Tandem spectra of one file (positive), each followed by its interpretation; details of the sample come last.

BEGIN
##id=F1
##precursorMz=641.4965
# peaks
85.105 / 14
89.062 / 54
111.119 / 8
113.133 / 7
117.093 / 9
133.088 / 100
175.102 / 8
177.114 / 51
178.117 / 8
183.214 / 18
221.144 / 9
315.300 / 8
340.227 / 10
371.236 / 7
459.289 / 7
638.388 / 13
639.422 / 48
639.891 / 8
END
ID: Fragments with one fitting formula: 113.133 C8H17+, 111.119 C8H15+, 89.062 C4H9O2+. Retention 7.3 min.

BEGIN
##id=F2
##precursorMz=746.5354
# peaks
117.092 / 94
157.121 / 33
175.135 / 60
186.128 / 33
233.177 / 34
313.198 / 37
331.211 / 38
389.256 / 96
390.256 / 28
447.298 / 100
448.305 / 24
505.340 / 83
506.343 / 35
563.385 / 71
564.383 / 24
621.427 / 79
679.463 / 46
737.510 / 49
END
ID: Unknown. Retention 9.4 min.

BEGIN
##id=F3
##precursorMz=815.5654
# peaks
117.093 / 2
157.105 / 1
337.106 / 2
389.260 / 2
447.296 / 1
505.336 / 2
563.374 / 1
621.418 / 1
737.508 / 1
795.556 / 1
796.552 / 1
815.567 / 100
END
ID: Tentative composition C46H81NaO8P+. Another ion of the same compound would help confirm this. Retention 9.7 min.
Fragment ions: 117.093 C6H13O2+; 737.508 C40H75NaO8P+ (loss of C6H6); 815.567 precursor

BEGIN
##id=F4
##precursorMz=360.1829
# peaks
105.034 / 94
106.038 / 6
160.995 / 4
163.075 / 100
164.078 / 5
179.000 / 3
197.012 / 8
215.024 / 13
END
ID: Tentatively Di(propylene glycol) dibenzoate, CC(COCC(C)OC(=O)c1ccccc1)OC(=O)c1ccccc1 (C20H22O5, [M+NH4]+). Likely class: Benzene and substituted derivatives. Retention 6.6 min.
Ranked candidates for C20H22O5 [M+NH4]+: 0.62 Di(propylene glycol) dibenzoate, CC(COCC(C)OC(=O)c1ccccc1)OC(=O)c1ccccc1; 0.14 2-(2-benzoyloxypropoxy)propyl benzoate, CC(COC(=O)c1ccccc1)OCC(C)OC(=O)c1ccccc1; 0.06 2-(1-benzoyloxypropan-2-yloxy)propyl benzoate, CC(COC(=O)c1ccccc1)OC(C)COC(=O)c1ccccc1; 0.04 3-(3-benzoyloxypropoxy)propyl benzoate, O=C(OCCCOCCCOC(=O)c1ccccc1)c1ccccc1; 0.14 something else
Fragment ions: 105.034 C7H5O+; 163.075 C10H11O2+

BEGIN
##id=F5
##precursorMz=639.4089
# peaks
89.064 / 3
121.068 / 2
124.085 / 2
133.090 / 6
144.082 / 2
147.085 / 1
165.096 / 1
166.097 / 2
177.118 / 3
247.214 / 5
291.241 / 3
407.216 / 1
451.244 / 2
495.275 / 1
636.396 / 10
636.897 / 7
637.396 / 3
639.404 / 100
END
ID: Tentative composition C33H60NaO10+. This scan alone may not settle the call. Retention 6.9 min.

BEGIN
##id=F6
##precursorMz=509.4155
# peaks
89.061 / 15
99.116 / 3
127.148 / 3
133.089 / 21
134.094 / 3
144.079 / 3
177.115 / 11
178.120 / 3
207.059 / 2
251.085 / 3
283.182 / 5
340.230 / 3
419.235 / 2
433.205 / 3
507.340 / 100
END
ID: Tentative composition C26H57N2O7+. Another ion of the same compound would help confirm this. Much of the strong signal is not assigned to this ion. Retention 7.3 min.

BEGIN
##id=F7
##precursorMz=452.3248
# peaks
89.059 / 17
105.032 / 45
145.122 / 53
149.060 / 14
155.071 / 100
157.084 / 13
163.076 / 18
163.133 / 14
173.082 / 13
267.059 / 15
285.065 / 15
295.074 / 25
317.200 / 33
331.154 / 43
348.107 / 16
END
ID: Tentatively Bis[2-(2-butoxyethoxy)ethyl] hexandioate, CCCCOCCOCCOC(=O)CCCCC(=O)OCCOCCOCCCC (C22H42O8, [M+NH4]+). Retention 6.7 min.
Ranked candidates for C22H42O8 [M+NH4]+: 0.51 Bis[2-(2-butoxyethoxy)ethyl] hexandioate, CCCCOCCOCCOC(=O)CCCCC(=O)OCCOCCOCCCC; 0.07 bis[2-[2-(2-methylpropoxy)ethoxy]ethyl] hexanedioate, CC(C)COCCOCCOC(=O)CCCCC(=O)OCCOCCOCC(C)C; 0.05 bis[2-(2-butoxyethoxy)ethyl] 3-methylpentanedioate, CCCCOCCOCCOC(=O)CC(C)CC(=O)OCCOCCOCCCC; 0.03 bis[2-(2-butoxyethoxy)ethyl] 2-propylpropanedioate, CCCCOCCOCCOC(=O)C(CCC)C(=O)OCCOCCOCCCC; 0.34 something else
Fragment ions: 89.059 C4H9O2+; 145.122 C8H17O2+; 149.060 C9H9O2+; 155.071 C8H11O3+; 163.076 C10H11O2+; 163.133 C8H19O3+; 173.082 C8H13O4+

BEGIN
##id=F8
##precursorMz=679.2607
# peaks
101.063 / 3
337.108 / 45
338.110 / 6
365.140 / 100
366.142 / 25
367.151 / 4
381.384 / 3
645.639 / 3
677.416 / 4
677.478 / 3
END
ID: Candidate ion formulas, none certain: C33H43O15+ (score 0.32, explains 75%). Retention 9.3 min.

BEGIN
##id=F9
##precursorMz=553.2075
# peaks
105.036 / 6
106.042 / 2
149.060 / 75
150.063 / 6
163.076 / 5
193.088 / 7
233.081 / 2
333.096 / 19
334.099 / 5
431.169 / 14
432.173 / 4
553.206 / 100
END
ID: C28H34NaO10+; most likely C28H34O10 as [M+Na]+. No structure assigned. Retention 6.8 min.
Ranked candidates for C28H34O10 [M+Na]+: 0.30 bis[2-(2-benzoyloxyethoxy)ethyl] hexanedioate, O=C(CCCCC(=O)OCCOCCOC(=O)c1ccccc1)OCCOCCOC(=O)c1ccccc1; 0.70 something else
Fragment ions: 105.036 C7H5O+; 149.060 C9H9O2+; 163.076 C10H11O2+; 193.088 C11H13O3+; 553.206 precursor

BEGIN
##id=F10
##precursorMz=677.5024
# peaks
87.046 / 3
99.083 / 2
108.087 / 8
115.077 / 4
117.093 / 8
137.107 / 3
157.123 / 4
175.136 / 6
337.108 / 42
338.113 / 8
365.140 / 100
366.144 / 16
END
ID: Tentative composition C37H70N2NaO7+. This scan alone may not settle the call. Retention 9.0 min.

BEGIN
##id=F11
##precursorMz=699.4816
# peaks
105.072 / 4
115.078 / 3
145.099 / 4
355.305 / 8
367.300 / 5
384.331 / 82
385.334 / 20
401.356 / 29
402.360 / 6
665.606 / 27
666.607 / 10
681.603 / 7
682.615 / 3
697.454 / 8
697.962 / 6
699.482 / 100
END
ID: A weak lead: PC 30:4, C38H68NO8P, [M+H]+. What was isolated is the M+1 isotope of that ion. Retention 9.1 min.

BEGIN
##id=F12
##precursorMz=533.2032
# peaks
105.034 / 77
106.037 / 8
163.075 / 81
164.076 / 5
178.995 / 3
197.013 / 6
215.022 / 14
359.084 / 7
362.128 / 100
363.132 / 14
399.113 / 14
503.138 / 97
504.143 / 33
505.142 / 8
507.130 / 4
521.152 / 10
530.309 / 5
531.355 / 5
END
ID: Tentative composition C26H26FN8O4+. The call may need more than this one scan. Retention 6.6 min.
Ranked candidates for C26H25FN8O4 [M+H]+: 0.43 C#CCN(Cc1cc2c(=O)[nH]c(C)nc2cc1C)c1ccc(C(=O)NC(CCc2nn[nH]n2)C(=O)O)c(F)c1; 0.57 something else

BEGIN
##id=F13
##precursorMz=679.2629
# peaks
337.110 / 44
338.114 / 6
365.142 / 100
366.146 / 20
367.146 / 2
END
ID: Candidate ion formulas, none certain: C33H43O15+ (score 0.30, explains 87%). Retention 8.5 min.

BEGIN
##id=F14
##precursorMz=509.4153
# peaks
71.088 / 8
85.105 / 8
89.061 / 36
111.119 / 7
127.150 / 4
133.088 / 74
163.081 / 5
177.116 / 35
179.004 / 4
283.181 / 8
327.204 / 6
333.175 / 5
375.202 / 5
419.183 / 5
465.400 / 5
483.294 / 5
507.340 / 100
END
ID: Fragments with one fitting formula: 111.119 C8H15+, 89.061 C4H9O2+. Retention 7.3 min.

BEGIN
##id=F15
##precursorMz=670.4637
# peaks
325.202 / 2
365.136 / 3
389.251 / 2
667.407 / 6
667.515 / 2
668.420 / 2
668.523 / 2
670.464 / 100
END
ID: Tentative composition C38H65NNaO7+. Another ion of the same compound would help confirm this. Retention 8.7 min.

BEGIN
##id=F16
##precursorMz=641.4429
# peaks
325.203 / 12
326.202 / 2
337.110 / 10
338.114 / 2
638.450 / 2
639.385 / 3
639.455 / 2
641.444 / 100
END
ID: Candidate ion formulas, none certain: C39H61O7+ (score 0.10, explains 67%). Retention 8.5 min.

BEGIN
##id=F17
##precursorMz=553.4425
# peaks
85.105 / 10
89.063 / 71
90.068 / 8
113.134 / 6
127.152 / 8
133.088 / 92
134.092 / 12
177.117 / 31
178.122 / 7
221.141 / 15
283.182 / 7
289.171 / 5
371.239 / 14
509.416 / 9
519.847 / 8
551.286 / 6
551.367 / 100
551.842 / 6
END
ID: Composition C28H61N2O8+; not identified further. Another ion of the same compound would help confirm this. Much of the strong signal is not assigned to this ion. Retention 7.3 min.

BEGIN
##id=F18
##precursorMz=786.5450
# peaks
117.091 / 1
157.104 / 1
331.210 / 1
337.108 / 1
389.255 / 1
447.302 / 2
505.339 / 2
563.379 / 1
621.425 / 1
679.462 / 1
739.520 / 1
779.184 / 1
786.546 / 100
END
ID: Probably PC O-36:6, C44H78NO7P, as [M+Na]+. Another ion of the same compound would help confirm this. Retention 9.5 min.
Fragment ions: 117.091 C6H13O2+; 786.546 precursor

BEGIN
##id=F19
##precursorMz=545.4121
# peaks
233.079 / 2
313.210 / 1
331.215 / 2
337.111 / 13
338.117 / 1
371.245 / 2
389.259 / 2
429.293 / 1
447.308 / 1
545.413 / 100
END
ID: Tentative composition C32H58NaO5+. Another ion of the same compound would help confirm this. Retention 7.9 min.

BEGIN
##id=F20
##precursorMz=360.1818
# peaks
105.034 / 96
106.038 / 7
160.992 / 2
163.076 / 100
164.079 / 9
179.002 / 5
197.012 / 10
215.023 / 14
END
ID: Tentatively Di(propylene glycol) dibenzoate, CC(COCC(C)OC(=O)c1ccccc1)OC(=O)c1ccccc1 (C20H22O5, [M+NH4]+). Likely class: Benzene and substituted derivatives. Retention 6.7 min.
Ranked candidates for C20H22O5 [M+NH4]+: 0.62 Di(propylene glycol) dibenzoate, CC(COCC(C)OC(=O)c1ccccc1)OC(=O)c1ccccc1; 0.14 2-(2-benzoyloxypropoxy)propyl benzoate, CC(COC(=O)c1ccccc1)OCC(C)OC(=O)c1ccccc1; 0.06 2-(1-benzoyloxypropan-2-yloxy)propyl benzoate, CC(COC(=O)c1ccccc1)OC(C)COC(=O)c1ccccc1; 0.04 3-(3-benzoyloxypropoxy)propyl benzoate, O=C(OCCCOCCCOC(=O)c1ccccc1)c1ccccc1; 0.14 something else
Fragment ions: 105.034 C7H5O+; 163.076 C10H11O2+

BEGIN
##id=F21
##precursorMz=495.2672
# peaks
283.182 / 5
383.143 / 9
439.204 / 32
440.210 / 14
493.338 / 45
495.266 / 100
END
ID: Composition C30H40O4P+; not identified further. Likely class: Organic phosphoric acids and derivatives. This scan alone may not settle the call. Retention 8.0 min.
Fragment ions: 383.143 C22H24O4P+; 439.204 C26H32O4P+ (loss of C4H8); 495.266 precursor

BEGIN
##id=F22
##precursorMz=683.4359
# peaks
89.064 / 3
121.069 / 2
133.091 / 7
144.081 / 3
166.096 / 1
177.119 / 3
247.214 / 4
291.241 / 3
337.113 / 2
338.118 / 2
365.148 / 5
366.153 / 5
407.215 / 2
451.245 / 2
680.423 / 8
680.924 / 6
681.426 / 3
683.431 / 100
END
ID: Tentative composition C35H64NaO11+. This scan alone may not settle the call. Retention 6.9 min.

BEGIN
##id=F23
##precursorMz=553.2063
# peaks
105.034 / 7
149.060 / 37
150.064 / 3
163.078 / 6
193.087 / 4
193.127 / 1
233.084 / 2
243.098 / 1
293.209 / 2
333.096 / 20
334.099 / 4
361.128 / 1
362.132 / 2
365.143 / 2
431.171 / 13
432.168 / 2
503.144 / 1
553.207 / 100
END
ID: C28H34NaO10+; most likely C28H34O10 as [M+Na]+. No structure assigned. Retention 6.8 min.
Ranked candidates for C28H34O10 [M+Na]+: 0.07 bis[2-(2-benzoyloxyethoxy)ethyl] hexanedioate, O=C(CCCCC(=O)OCCOCCOC(=O)c1ccccc1)OCCOCCOC(=O)c1ccccc1; 0.04 O=C(CCC(=O)OCCOCCOC(=O)c1ccccc1)OCCCOCCCOC(=O)c1ccccc1 (in silico); 0.89 something else
Fragment ions: 105.034 C7H5O+; 149.060 C9H9O2+; 193.087 C11H13O3+; 553.207 precursor

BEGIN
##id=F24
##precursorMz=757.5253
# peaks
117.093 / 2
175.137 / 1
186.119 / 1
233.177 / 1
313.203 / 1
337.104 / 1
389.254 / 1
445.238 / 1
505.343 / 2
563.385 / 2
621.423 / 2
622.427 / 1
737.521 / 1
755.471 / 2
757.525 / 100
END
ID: Tentative composition C42H75N2NaO6P+. Another ion of the same compound would help confirm this. Retention 9.3 min.

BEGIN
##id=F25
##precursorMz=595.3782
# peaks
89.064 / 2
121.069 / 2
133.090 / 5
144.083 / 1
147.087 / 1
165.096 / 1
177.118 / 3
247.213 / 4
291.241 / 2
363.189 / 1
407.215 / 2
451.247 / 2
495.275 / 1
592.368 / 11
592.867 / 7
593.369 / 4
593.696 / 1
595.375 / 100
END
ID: Tentative composition C31H56NaO9+. This scan alone may not settle the call. Retention 7.0 min.

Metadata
Organism: Homo sapiens
Mass spectrometer: maXis
Preparation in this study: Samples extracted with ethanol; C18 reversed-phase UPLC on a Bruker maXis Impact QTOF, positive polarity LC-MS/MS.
Material: skin swab
Clinical group: healthy late preterm infant
Method: C18 RP-UPLC maXis Impact positive mode
Keywords: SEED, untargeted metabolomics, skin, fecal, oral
